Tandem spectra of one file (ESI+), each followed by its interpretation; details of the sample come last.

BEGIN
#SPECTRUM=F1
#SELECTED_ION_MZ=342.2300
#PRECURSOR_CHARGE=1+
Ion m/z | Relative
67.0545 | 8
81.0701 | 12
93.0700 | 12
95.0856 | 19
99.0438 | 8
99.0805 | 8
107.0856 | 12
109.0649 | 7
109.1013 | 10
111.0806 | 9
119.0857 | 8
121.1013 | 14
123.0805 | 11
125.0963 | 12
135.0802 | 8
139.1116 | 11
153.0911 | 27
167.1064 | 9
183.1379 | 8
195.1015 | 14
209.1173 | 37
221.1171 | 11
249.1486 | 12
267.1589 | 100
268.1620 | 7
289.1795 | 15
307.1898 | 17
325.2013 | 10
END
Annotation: By mass alone: 119.0857 C9H11+, 109.1013 C8H13+, 107.0856 C8H11+, 95.0856 C7H11+, 93.0700 C7H9+, 81.0701 C6H9+, 67.0545 C5H7+. RT 3.9 min.

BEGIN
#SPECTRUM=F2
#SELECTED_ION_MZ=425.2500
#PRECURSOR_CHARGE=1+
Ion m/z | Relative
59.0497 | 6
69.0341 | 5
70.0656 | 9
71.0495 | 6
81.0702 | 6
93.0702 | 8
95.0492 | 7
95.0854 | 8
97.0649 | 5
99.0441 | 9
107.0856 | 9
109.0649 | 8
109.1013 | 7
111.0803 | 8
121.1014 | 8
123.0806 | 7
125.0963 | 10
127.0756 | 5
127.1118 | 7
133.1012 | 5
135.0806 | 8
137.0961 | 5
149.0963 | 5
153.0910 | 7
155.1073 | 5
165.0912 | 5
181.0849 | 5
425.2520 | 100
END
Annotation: By mass alone: 155.1073 C9H15O2+, 149.0963 C10H13O+, 127.0756 C7H11O2+, 109.1013 C8H13+, 107.0856 C8H11+, 97.0649 C6H9O+, 95.0854 C7H11+, 93.0702 C7H9+, 81.0702 C6H9+, 71.0495 C4H7O+, 70.0656 C4H8N+, 69.0341 C4H5O+, 59.0497 C3H7O+. Commonly read as 70.0656 (proline immonium), though other structures fit. Ranked ion formulas (unconfirmed): C18H37N2O9+ (100% of fragment height). RT 3.9 min.

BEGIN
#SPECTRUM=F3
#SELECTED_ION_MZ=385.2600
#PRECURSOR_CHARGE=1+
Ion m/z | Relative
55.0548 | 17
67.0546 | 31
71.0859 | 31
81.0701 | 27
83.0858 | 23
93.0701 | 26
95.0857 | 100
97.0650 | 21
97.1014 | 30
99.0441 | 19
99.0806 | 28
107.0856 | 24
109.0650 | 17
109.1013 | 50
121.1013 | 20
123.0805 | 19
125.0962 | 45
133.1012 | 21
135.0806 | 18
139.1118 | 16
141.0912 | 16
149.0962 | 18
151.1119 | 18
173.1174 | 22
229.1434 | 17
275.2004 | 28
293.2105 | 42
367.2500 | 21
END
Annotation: Tentative composition C21H37O6+. Estimated probability 0.56. RT 3.9 min.
Peak assignments: m/z 55.0548 C4H7+; m/z 67.0546 C5H7+; m/z 71.0859 C5H11+; m/z 81.0701 C6H9+; m/z 83.0858 C6H11+; m/z 93.0701 C7H9+; m/z 95.0857 C7H11+; m/z 97.0650 C6H9O+; m/z 97.1014 C7H13+; m/z 99.0441 C5H7O2+; m/z 99.0806 C6H11O+; m/z 107.0856 C8H11+; m/z 109.0650 C7H9O+; m/z 109.1013 C8H13+; m/z 135.0806 C9H11O+; m/z 139.1118 C9H15O+; m/z 141.0912 C8H13O2+; m/z 149.0962 C10H13O+; m/z 151.1119 C10H15O+; m/z 173.1174 C9H17O3+; m/z 229.1434 C12H21O4+; m/z 275.2004 C18H27O2+; m/z 293.2105 C18H29O3+; m/z 367.2500 C21H35O5+

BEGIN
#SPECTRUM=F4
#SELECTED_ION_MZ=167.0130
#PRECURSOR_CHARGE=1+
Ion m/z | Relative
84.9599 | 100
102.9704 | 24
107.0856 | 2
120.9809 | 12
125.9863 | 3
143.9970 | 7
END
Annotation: Likely inorganic or metal-containing ion. Estimated probability 0.80. RT 3.8 min.

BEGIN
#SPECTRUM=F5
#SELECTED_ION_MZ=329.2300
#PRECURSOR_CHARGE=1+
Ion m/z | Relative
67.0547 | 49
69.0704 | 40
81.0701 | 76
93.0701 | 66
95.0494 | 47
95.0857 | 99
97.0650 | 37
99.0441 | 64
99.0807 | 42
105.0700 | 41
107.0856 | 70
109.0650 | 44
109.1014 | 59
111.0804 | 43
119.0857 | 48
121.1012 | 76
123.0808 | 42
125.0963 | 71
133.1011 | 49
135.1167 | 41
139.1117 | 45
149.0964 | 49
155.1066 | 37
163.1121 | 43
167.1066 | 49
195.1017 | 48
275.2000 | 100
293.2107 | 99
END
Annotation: Tentative composition C18H33O5+. Estimated probability 0.75. RT 3.9 min.
Peak assignments: m/z 67.0547 C5H7+; m/z 69.0704 C5H9+; m/z 81.0701 C6H9+; m/z 93.0701 C7H9+; m/z 95.0494 C6H7O+; m/z 95.0857 C7H11+; m/z 97.0650 C6H9O+; m/z 99.0441 C5H7O2+; m/z 99.0807 C6H11O+; m/z 105.0700 C8H9+; m/z 107.0856 C8H11+; m/z 109.0650 C7H9O+; m/z 109.1014 C8H13+; m/z 111.0804 C7H11O+; m/z 119.0857 C9H11+; m/z 135.1167 C10H15+; m/z 139.1117 C9H15O+; m/z 149.0964 C10H13O+; m/z 155.1066 C9H15O2+; m/z 163.1121 C11H15O+; m/z 167.1066 C10H15O2+; m/z 275.2000 C18H27O2+; m/z 293.2107 C18H29O3+

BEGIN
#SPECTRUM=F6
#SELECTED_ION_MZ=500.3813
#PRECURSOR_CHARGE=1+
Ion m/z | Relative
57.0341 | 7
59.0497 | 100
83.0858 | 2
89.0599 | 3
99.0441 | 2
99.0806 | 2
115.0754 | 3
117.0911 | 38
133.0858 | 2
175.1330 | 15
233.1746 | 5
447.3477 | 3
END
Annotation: [M+NH4]+ of C24H50O9, probably PPG (8), CC(O)COC(C)COC(C)COC(C)COC(C)COC(C)COC(C)COC(C)CO. Likely class: Organooxygen compounds. Estimated probability 0.72. RT 3.8 min.
Peak assignments: m/z 57.0341 C3H5O+; m/z 59.0497 C3H7O+; m/z 117.0911 C6H13O2+; m/z 175.1330 C9H19O3+; m/z 233.1746 C12H25O4+
Possible structures for C24H50O9 [M+NH4]+ (probability): PPG (8), CC(O)COC(C)COC(C)COC(C)COC(C)COC(C)COC(C)COC(C)CO 0.72; CC(O)COC(C)COC(C)COC(C)COCC(C)OCC(C)OCC(C)OCC(C)O 0.06; not listed 0.22

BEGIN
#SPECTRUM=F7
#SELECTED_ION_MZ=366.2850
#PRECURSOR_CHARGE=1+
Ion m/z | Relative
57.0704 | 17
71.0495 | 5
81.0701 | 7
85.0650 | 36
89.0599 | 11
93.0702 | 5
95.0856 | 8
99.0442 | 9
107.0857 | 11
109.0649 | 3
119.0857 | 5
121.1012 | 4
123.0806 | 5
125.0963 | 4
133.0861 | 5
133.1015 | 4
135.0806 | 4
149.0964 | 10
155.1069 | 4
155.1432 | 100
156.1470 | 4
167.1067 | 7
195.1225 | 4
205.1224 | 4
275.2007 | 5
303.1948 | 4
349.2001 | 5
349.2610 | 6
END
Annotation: C18H40NO6+; most likely C18H36O6 as [M+NH4]+. No structure assigned. A better scan would help confirm this. Estimated probability 0.91. RT 3.9 min.
Peak assignments: m/z 57.0704 C4H9+; m/z 71.0495 C4H7O+; m/z 81.0701 C6H9+; m/z 85.0650 C5H9O+; m/z 89.0599 C4H9O2+; m/z 93.0702 C7H9+; m/z 95.0856 C7H11+; m/z 99.0442 C5H7O2+; m/z 107.0857 C8H11+; m/z 119.0857 C9H11+; m/z 135.0806 C9H11O+; m/z 149.0964 C10H13O+; m/z 155.1432 C10H19O+; m/z 167.1067 C10H15O2+

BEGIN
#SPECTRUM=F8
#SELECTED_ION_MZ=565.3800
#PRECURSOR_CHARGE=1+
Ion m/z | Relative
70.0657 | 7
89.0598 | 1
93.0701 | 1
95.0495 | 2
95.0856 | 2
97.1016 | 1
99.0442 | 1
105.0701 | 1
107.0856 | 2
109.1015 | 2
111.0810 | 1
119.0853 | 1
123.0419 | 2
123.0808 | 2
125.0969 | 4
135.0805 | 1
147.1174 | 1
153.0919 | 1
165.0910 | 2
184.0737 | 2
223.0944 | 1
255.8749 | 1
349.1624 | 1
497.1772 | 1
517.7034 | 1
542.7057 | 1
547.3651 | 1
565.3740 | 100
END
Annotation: By mass alone: 153.0919 C9H13O2+, 147.1174 C11H15+, 119.0853 C9H11+, 111.0810 C7H11O+, 109.1015 C8H13+, 107.0856 C8H11+, 105.0701 C8H9+, 99.0442 C5H7O2+, 97.1016 C7H13+, 95.0856 C7H11+, 95.0495 C6H7O+, 93.0701 C7H9+, 89.0598 C4H9O2+, 70.0657 C4H8N+. Commonly read as 89.0598 (polyethylene glycol unit), 70.0657 (proline immonium), though other structures fit. RT 3.9 min.

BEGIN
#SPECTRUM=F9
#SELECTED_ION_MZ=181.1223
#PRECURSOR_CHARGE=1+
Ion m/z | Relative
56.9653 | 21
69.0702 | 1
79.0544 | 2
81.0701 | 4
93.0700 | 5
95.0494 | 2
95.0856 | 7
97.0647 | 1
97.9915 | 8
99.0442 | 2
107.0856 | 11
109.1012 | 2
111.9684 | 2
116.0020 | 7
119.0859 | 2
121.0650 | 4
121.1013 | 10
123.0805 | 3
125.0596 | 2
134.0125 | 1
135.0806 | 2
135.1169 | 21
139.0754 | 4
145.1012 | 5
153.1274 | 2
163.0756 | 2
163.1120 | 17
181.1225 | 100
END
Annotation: Tentatively Dihydroactinidiolide, CC1(C)CCCC2(C)OC(=O)C=C12 (C11H16O2, [M+H]+). Estimated probability 0.53. RT 3.9 min.
Peak assignments: m/z 69.0702 C5H9+; m/z 79.0544 C6H7+; m/z 81.0701 C6H9+; m/z 93.0700 C7H9+; m/z 95.0494 C6H7O+; m/z 95.0856 C7H11+; m/z 97.0647 C6H9O+; m/z 99.0442 C5H7O2+; m/z 107.0856 C8H11+; m/z 109.1012 C8H13+; m/z 119.0859 C9H11+; m/z 121.0650 C8H9O+; m/z 125.0596 C7H9O2+; m/z 135.0806 C9H11O+; m/z 135.1169 C10H15+; m/z 139.0754 C8H11O2+; m/z 145.1012 C11H13+; m/z 153.1274 C10H17O+; m/z 163.1120 C11H15O+; m/z 181.1225 precursor
Possible structures for C11H16O2 [M+H]+ (probability): Dihydroactinidiolide, CC1(C)CCCC2(C)OC(=O)C=C12 0.53; 6,6,8-trimethyl-2-oxabicyclo[3.3.1]non-7-en-3-one, CC1=CC(C)(C)C2CC(=O)OC1C2 0.03; 5-(but-3-en-1-yl)-3-propylfuran-2(5H)-one, C=CCCC1C=C(CCC)C(=O)O1 0.03; not listed 0.41

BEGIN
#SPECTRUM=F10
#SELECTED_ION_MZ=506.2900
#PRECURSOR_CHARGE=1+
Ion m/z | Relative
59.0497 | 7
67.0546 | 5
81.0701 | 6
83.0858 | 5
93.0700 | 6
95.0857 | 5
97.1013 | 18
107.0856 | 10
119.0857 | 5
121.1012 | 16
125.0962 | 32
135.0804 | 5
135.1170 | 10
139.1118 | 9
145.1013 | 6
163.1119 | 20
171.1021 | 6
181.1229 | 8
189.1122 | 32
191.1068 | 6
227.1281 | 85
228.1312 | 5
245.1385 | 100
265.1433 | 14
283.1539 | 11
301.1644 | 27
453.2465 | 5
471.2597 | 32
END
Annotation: By mass alone: 171.1021 C9H15O3+, 145.1013 C11H13+, 135.1170 C10H15+, 107.0856 C8H11+, 97.1013 C7H13+, 93.0700 C7H9+, 83.0858 C6H11+, 81.0701 C6H9+, 59.0497 C3H7O+. RT 3.9 min.

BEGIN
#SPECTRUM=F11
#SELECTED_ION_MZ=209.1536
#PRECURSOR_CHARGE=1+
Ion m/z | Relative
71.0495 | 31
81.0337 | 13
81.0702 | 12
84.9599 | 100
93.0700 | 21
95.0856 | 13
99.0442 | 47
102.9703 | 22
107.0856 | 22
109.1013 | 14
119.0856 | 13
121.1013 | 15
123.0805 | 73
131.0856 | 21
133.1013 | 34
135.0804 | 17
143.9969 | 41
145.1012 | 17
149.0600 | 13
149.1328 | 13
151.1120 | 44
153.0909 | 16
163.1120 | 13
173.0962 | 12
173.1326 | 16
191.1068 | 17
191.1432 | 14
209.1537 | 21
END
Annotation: C13H21O2+; most likely C13H20O2 as [M+H]+. No structure assigned. Estimated probability 0.80. RT 3.8 min.
Peak assignments: m/z 71.0495 C4H7O+; m/z 81.0337 C5H5O+; m/z 81.0702 C6H9+; m/z 93.0700 C7H9+; m/z 95.0856 C7H11+; m/z 99.0442 C5H7O2+; m/z 107.0856 C8H11+; m/z 109.1013 C8H13+; m/z 119.0856 C9H11+; m/z 131.0856 C10H11+; m/z 135.0804 C9H11O+; m/z 145.1012 C11H13+; m/z 149.1328 C11H17+; m/z 151.1120 C10H15O+; m/z 153.0909 C9H13O2+; m/z 163.1120 C11H15O+; m/z 173.1326 C13H17+; m/z 191.1432 C13H19O+; m/z 209.1537 precursor
Possible structures for C13H20O2 [M+H]+ (probability): CC(=O)C=CC12OC1(C)CCCC2(C)C 0.10; CC(=O)C=CC1C(C)=CC(O)CC1(C)C 0.06; not listed 0.84

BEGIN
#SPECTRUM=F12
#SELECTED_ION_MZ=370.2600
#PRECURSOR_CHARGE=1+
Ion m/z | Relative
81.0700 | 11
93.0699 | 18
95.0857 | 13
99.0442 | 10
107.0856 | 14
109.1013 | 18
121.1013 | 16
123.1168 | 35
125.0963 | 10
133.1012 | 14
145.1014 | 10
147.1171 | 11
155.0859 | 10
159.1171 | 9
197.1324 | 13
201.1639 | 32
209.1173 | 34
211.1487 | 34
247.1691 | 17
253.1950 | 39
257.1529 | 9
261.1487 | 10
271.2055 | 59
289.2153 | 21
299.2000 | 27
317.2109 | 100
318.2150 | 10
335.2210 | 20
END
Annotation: Tentative composition C20H36NO5+. Estimated probability 0.59. RT 3.9 min.
Peak assignments: m/z 81.0700 C6H9+; m/z 93.0699 C7H9+; m/z 95.0857 C7H11+; m/z 99.0442 C5H7O2+; m/z 107.0856 C8H11+; m/z 109.1013 C8H13+; m/z 123.1168 C9H15+; m/z 145.1014 C11H13+; m/z 147.1171 C11H15+; m/z 155.0859 C12H11+; m/z 159.1171 C12H15+; m/z 197.1324 C15H17+; m/z 201.1639 C15H21+; m/z 209.1173 C12H17O3+; m/z 253.1950 C19H25+; m/z 257.1529 C17H21O2+; m/z 271.2055 C19H27O+; m/z 289.2153 C19H29O2+; m/z 299.2000 C20H27O2+; m/z 317.2109 C20H29O3+; m/z 335.2210 C20H31O4+

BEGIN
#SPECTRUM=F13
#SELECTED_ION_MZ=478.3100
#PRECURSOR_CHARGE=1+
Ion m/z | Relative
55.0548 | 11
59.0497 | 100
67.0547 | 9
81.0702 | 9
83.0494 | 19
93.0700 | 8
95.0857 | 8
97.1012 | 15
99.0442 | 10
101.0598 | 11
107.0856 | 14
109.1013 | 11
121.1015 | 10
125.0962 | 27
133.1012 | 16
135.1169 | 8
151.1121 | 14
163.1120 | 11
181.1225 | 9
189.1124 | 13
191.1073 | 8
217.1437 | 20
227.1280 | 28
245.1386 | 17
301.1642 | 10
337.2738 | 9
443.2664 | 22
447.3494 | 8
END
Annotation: By mass alone: 163.1120 C11H15O+, 151.1121 C10H15O+, 135.1169 C10H15+, 109.1013 C8H13+, 107.0856 C8H11+, 99.0442 C5H7O2+, 97.1012 C7H13+, 95.0857 C7H11+, 93.0700 C7H9+, 83.0494 C5H7O+, 81.0702 C6H9+, 67.0547 C5H7+, 59.0497 C3H7O+, 55.0548 C4H7+. RT 3.8 min.

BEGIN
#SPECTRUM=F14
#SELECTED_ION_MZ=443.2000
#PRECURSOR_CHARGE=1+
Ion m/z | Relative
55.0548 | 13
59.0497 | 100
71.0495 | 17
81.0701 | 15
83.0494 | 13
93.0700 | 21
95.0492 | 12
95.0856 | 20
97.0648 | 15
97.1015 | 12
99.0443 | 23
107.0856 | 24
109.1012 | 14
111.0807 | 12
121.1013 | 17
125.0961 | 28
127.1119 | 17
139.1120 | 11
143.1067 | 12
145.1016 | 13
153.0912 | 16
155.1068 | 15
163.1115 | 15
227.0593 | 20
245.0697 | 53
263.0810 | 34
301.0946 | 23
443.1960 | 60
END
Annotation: By mass alone: 155.1068 C9H15O2+, 145.1016 C11H13+, 139.1120 C9H15O+, 127.1119 C8H15O+, 111.0807 C7H11O+, 109.1012 C8H13+, 107.0856 C8H11+, 99.0443 C5H7O2+, 97.1015 C7H13+, 95.0856 C7H11+, 93.0700 C7H9+, 83.0494 C5H7O+, 81.0701 C6H9+, 71.0495 C4H7O+, 59.0497 C3H7O+, 55.0548 C4H7+. RT 3.8 min.

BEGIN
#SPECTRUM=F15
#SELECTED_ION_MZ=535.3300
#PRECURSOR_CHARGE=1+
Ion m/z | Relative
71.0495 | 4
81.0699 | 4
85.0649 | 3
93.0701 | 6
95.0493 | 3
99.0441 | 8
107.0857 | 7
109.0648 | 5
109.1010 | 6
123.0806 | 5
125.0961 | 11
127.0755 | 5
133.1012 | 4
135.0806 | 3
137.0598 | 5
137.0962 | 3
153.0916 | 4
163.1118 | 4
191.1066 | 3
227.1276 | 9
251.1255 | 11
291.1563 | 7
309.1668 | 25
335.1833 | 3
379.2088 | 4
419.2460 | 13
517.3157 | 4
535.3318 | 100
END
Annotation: By mass alone: 135.0806 C9H11O+, 127.0755 C7H11O2+, 109.1010 C8H13+, 107.0857 C8H11+, 95.0493 C6H7O+, 93.0701 C7H9+, 85.0649 C5H9O+, 81.0699 C6H9+, 71.0495 C4H7O+. RT 3.8 min.

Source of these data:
Organism: Homo sapiens
Acquired on: Q Exactive
Preparation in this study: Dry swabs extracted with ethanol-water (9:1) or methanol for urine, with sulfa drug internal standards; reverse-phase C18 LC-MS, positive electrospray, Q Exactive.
Sample: material: arm skin; extract: ethanol-water (9:1); method: C18 positive ESI, Q Exactive; clinical group: healthy
Dataset: Amerindians UrbanizationGradient
